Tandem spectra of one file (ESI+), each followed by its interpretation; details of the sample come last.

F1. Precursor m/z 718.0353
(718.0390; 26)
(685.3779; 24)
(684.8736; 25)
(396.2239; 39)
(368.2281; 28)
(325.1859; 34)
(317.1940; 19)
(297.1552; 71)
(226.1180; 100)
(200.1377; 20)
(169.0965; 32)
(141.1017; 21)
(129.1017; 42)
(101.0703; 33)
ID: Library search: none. Formula: undetermined. Small ions: 101.0703 C4H9N2O+. Retention 227 s.

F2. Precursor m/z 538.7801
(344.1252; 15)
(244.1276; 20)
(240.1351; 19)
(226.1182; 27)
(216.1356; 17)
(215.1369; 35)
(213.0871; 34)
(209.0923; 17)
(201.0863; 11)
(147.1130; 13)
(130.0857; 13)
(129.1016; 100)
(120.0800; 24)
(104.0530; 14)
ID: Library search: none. Formula: undetermined. Retention 229 s.

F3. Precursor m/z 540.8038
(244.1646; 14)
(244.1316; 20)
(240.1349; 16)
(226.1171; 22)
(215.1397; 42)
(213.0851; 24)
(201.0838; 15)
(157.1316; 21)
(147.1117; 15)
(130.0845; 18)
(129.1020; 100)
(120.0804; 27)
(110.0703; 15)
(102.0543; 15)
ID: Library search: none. Formula: undetermined. Small ions: 102.0543 C4H8NO2+. Retention 230 s.

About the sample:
Species: Mus musculus
MS platform: maXis
Preparation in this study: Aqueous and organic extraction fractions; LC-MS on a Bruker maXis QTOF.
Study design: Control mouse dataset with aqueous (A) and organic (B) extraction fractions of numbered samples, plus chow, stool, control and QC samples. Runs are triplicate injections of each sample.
Extract: aqueous
Study: Mouse dataset
